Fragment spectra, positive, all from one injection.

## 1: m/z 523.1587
315.106	20 = C14H19O8+
318.087	6
319.097	9 = C20H15O4+
333.109	8
344.103	11 = C22H16O4+•
346.084	15 = C21H14O5+•
359.095	20 = C15H19O10+
360.099	86 = C22H16O5+•
361.107	100 = C22H17O5+
362.108	24
Annotation: Ion formula probably C28H27O10+. Confidence 0.68. It comes off at 13.1 min.

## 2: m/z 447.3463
95.085	10 = C7H11+
146.989	8
151.075	100 = C9H11O2+
152.081	9
165.094	10
167.144	7 = C11H19O+
177.076	10
189.125	6
228.202	10
285.138	10
Annotation: Ion formula probably C28H47O4+. Confidence 0.52. It comes off at 13.3 min.
Possible structures for C28H46O4 [M+H]+ (probability): 0.26 13'-Carboxy-gamma-tocopherol, Cc1c(O)cc2c(c1C)OC(C)(CCCC(C)CCCC(C)CCCC(C)C(=O)O)CC2; 0.74 not listed

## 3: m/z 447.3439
69.069	9 = C5H9+
95.096	10
151.075	100 = C9H11O2+
151.118	16
152.077	11
159.118	11
177.093	15
191.103	20
290.193	8
368.185	10
Annotation: The ion is C28H47O4+. This scan alone may not settle the call. Confidence 0.95. It comes off at 13.3 min.
Possible structures for C28H46O4 [M+H]+ (probability): 0.25 13'-Carboxy-gamma-tocopherol, Cc1c(O)cc2c(c1C)OC(C)(CCCC(C)CCCC(C)CCCC(C)C(=O)O)CC2; 0.04 COc1cc(C)c2c(c1)CCC(C)(CCCC(C)CCCC(C)CCCC(C)C(=O)O)O2; 0.71 not listed

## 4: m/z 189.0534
69.034	11 = C4H5O+
89.037	22
105.069	13 = C8H9+
115.052	41
121.027	64 = C7H5O2+
133.064	20 = C9H9O+
143.050	11
161.060	77 = C10H9O2+
171.052	22
189.055	100 = C11H9O3+ precursor
Annotation: Likely formula C11H8O3 ([M+H]+, ion C11H9O3+). This scan alone may not settle the call. Confidence 0.79. It comes off at 13.3 min.
Possible structures for C11H8O3 [M+H]+ (probability): 0.30 Plumbagin, CC1=CC(=O)c2c(O)cccc2C1=O; 0.06 Isoplumbagin, CC1=CC(=O)c2cccc(O)c2C1=O; 0.64 not listed

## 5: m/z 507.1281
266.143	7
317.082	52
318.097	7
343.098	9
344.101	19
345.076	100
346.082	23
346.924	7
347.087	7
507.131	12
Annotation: Mass differences fit C6H10O5 to 345.076. It comes off at 13.3 min.

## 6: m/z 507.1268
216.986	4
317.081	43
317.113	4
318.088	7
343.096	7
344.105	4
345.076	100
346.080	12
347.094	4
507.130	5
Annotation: Mass differences fit C6H10O5 to 345.076. Candidate ion formulas, none certain: C22H28NaO10S+ (87% of fragment height). It comes off at 13.4 min.

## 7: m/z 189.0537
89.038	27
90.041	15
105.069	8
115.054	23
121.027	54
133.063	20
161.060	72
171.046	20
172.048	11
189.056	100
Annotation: Mass differences fit CO to 161.060, C2H2O3 to 115.054. Candidate ion formulas, none certain: C11H9O3+ (54% of fragment height). Assuming C11H9O3+: assigned ions: 161.060 C10H9O2+, 121.027 C7H5O2+, 115.054 C9H7+, 105.069 C8H9+, 89.038 C7H5+. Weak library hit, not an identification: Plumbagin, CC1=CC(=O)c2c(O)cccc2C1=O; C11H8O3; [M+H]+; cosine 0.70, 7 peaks. It comes off at 13.4 min.

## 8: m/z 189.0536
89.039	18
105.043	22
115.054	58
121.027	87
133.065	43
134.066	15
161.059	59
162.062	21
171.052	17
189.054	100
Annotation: The ion is C11H9O3+. This scan alone may not settle the call. It comes off at 13.4 min.

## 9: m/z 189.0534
65.038	31 = C5H5+
89.038	65 = C7H5+
115.055	43
121.027	81
133.064	41 = C9H9O+
143.057	17
161.059	100 = C10H9O2+
161.090	12
171.044	26 = C11H7O2+
189.054	77 = C11H9O3+ precursor
Annotation: [M+H]+ of C11H8O3; a weak lead is Plumbagin, CC1=CC(=O)c2c(O)cccc2C1=O or something close to it. This scan alone may not settle the call. Confidence 0.50. It comes off at 13.4 min.
Possible structures for C11H8O3 [M+H]+ (probability): 0.30 Plumbagin, CC1=CC(=O)c2c(O)cccc2C1=O; 0.06 Isoplumbagin, CC1=CC(=O)c2cccc(O)c2C1=O; 0.64 not listed

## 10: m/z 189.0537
65.040	18
89.039	47 = C7H5+
105.071	20
115.054	76 = C9H7+
116.056	9
121.028	100 = C7H5O2+
133.065	29 = C9H9O+
161.060	68 = C10H9O2+
162.063	49
189.054	67 = C11H9O3+ precursor
Annotation: [M+H]+ of C11H8O3; probably Plumbagin, CC1=CC(=O)c2c(O)cccc2C1=O or a near isomer. Likely class: Naphthalenes. Confidence 0.75. It comes off at 13.4 min.
Possible structures for C11H8O3 [M+H]+ (probability): 0.39 Plumbagin, CC1=CC(=O)c2c(O)cccc2C1=O; 0.07 Isoplumbagin, CC1=CC(=O)c2cccc(O)c2C1=O; 0.54 not listed

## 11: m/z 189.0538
65.038	12 = C5H5+
89.039	22 = C7H5+
105.068	34
115.054	29 = C9H7+
116.057	22
121.029	74
133.064	34 = C9H9O+
161.059	100 = C10H9O2+
171.058	11
189.055	80 = C11H9O3+ precursor
Annotation: [M+H]+ of C11H8O3; a weak lead is Plumbagin, CC1=CC(=O)c2c(O)cccc2C1=O or something close to it. This scan alone may not settle the call. Confidence 0.50. It comes off at 13.4 min.
Possible structures for C11H8O3 [M+H]+ (probability): 0.30 Plumbagin, CC1=CC(=O)c2c(O)cccc2C1=O; 0.06 Isoplumbagin, CC1=CC(=O)c2cccc(O)c2C1=O; 0.64 not listed

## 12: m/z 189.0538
89.038	42 = C7H5+
115.054	66 = C9H7+
116.057	8
121.028	94 = C7H5O2+
122.031	8
133.064	18 = C9H9O+
161.060	81 = C10H9O2+
162.059	14
171.054	10
189.054	100 = C11H9O3+ precursor
Annotation: [M+H]+ of C11H8O3; probably Plumbagin, CC1=CC(=O)c2c(O)cccc2C1=O or a near isomer. Likely class: Naphthalenes. Confidence 0.75. It comes off at 13.5 min.
Possible structures for C11H8O3 [M+H]+ (probability): 0.39 Plumbagin, CC1=CC(=O)c2c(O)cccc2C1=O; 0.07 Isoplumbagin, CC1=CC(=O)c2cccc(O)c2C1=O; 0.54 not listed

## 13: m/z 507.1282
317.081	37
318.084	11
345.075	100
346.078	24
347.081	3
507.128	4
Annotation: Candidate ion formulas, none certain: C26H24N2O7P+ (81% of fragment height). It comes off at 13.5 min.

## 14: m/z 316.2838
60.045	100 = C2H6NO+
61.051	9
69.070	9 = C5H9+
81.070	12 = C6H9+
83.083	9
95.084	9 = C7H11+
108.081	10 = C7H10N+
280.266	11
298.275	12 = C18H36NO2+
316.285	22 = C18H38NO3+ precursor
Annotation: Likely formula C18H37NO3 ([M+H]+, ion C18H38NO3+). Confidence 0.71. It comes off at 13.6 min.

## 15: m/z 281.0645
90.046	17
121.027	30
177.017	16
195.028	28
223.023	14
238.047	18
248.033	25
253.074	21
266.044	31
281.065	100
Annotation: The ion is C13H13O7+. It comes off at 13.6 min.

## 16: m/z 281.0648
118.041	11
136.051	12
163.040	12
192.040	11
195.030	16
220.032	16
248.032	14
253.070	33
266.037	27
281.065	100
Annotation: Ion formula probably C13H13O7+. It comes off at 13.7 min.

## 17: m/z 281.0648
79.054	10 = C6H7+
136.051	14 = C8H8O2+•
149.025	9
195.028	9 = C9H7O5+
223.024	10 = C10H7O6+
235.061	12 = C12H11O5+
248.032	14 = C12H8O6+•
253.073	16
266.043	15 = C12H10O7+•
281.066	100 = C13H13O7+ precursor
Annotation: Likely formula C13H12O7 ([M+H]+, ion C13H13O7+). This scan alone may not settle the call. Confidence 0.92. It comes off at 13.7 min.

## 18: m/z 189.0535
65.039	32 = C5H5+
87.023	15
115.053	70 = C9H7+
121.028	91 = C7H5O2+
133.064	22 = C9H9O+
143.050	17
161.059	100 = C10H9O2+
162.063	17
171.046	14
189.055	72 = C11H9O3+ precursor
Annotation: [M+H]+ of C11H8O3; probably Plumbagin, CC1=CC(=O)c2c(O)cccc2C1=O or a near isomer. Likely class: Naphthalenes. Confidence 0.74. It comes off at 13.8 min.
Possible structures for C11H8O3 [M+H]+ (probability): 0.38 Plumbagin, CC1=CC(=O)c2c(O)cccc2C1=O; 0.07 Isoplumbagin, CC1=CC(=O)c2cccc(O)c2C1=O; 0.55 not listed

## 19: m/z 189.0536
89.038	49 = C7H5+
115.054	51 = C9H7+
116.057	18
121.028	66 = C7H5O2+
122.031	14
133.064	24 = C9H9O+
161.059	100 = C10H9O2+
162.062	22
171.053	19
189.054	100 = C11H9O3+ precursor
Annotation: [M+H]+ of C11H8O3; probably Plumbagin, CC1=CC(=O)c2c(O)cccc2C1=O or a near isomer. Likely class: Naphthalenes. Confidence 0.75. It comes off at 13.8 min.
Possible structures for C11H8O3 [M+H]+ (probability): 0.39 Plumbagin, CC1=CC(=O)c2c(O)cccc2C1=O; 0.07 Isoplumbagin, CC1=CC(=O)c2cccc(O)c2C1=O; 0.54 not listed

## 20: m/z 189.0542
59.050	7
65.039	17 = C5H5+
89.037	7
115.055	45 = C9H7+
121.029	100 = C7H5O2+
133.066	13
161.059	64 = C10H9O2+
162.063	15
171.047	11
189.054	67 = C11H9O3+ precursor
Annotation: Likely formula C11H8O3 ([M+H]+, ion C11H9O3+). This scan alone may not settle the call. Confidence 0.80. It comes off at 13.8 min.
Possible structures for C11H8O3 [M+H]+ (probability): 0.27 Plumbagin, CC1=CC(=O)c2c(O)cccc2C1=O; 0.06 Isoplumbagin, CC1=CC(=O)c2cccc(O)c2C1=O; 0.03 6-hydroxy-2-methyl-1,4-naphthoquinone, CC1=CC(=O)c2cc(O)ccc2C1=O; 0.64 not listed

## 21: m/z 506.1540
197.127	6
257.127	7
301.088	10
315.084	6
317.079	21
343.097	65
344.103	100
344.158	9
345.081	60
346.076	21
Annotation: Mass differences fit C6H10O5 to 344.103. It comes off at 14.2 min.

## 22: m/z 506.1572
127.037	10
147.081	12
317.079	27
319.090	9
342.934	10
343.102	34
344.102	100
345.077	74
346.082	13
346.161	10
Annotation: Candidate ion formulas, none certain: C23H28N3O8S+ (89% of fragment height). It comes off at 14.2 min.

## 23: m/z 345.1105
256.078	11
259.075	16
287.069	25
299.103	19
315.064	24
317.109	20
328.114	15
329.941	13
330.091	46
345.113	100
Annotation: The ion is C22H17O4+. This scan alone may not settle the call. It comes off at 14.3 min.

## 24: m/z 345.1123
202.170	13
256.085	14
285.089	12 = C20H13O2+
287.069	29 = C19H11O3+
301.085	12 = C20H13O3+
315.107	14
329.079	29 = C21H13O4+
330.089	100 = C21H14O4+•
331.089	13
345.112	74 = C22H17O4+ precursor
Annotation: Ion formula probably C22H17O4+. This scan alone may not settle the call. Confidence 0.85. It comes off at 14.3 min.

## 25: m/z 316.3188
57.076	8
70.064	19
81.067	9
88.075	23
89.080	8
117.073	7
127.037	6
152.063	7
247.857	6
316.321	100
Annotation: Likely formula C19H41NO2 ([M+H]+, ion C19H42NO2+). It comes off at 14.7 min.

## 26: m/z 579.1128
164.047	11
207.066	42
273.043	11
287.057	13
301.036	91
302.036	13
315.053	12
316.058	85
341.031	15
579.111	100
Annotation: Candidate ion formulas, none certain: C26H27O13S+ (96% of fragment height). It comes off at 14.9 min.

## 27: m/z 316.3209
45.032	5
55.934	4
57.070	17 = C4H9+
70.064	5 = C4H8N+
88.076	10 = C4H10NO+
162.995	7
254.283	4 = C17H36N+
267.040	7
301.178	5
316.320	100 = C19H42NO2+ precursor
Annotation: Likely formula C19H41NO2 ([M+H]+, ion C19H42NO2+). This scan alone may not settle the call. Confidence 0.90. It comes off at 15.0 min.
Possible structures (probability): 0.39 2-[2-hydroxyethyl(pentadecyl)amino]ethanol, CCCCCCCCCCCCCCCN(CCO)CCO as [M+H]+; 0.08 FA 19:0, CCCCCCCCCCCCCCCCCCC(=O)O as [M+NH4]+; 0.06 Methyl stearate, CCCCCCCCCCCCCCCCCC(=O)OC as [M+NH4]+; 0.47 not listed

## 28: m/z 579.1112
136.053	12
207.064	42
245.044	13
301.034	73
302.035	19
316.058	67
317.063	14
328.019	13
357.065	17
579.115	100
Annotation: Not annotated. It comes off at 15.0 min.

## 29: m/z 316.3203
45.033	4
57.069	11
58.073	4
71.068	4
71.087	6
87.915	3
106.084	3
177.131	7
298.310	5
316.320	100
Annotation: The ion is C19H42NO2+. It comes off at 15.0 min.

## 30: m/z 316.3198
57.070	15 = C4H9+
58.081	3
70.065	8
71.084	4
88.075	9
106.086	3
263.707	2
272.178	3
298.316	2
316.320	100 = C19H42NO2+ precursor
Annotation: The ion is C19H42NO2+. This scan alone may not settle the call. Confidence 0.97. It comes off at 15.0 min.

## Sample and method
Species: Nepenthes x ventrata
Mass spectrometer: Bruker Daltonics maXis series
Method: concentrated injection, positive mode
Extract: polar (methanol buffer)
Treatment: fed Drosophila melanogaster
Material: leaf blade
Time: 72 h
Project: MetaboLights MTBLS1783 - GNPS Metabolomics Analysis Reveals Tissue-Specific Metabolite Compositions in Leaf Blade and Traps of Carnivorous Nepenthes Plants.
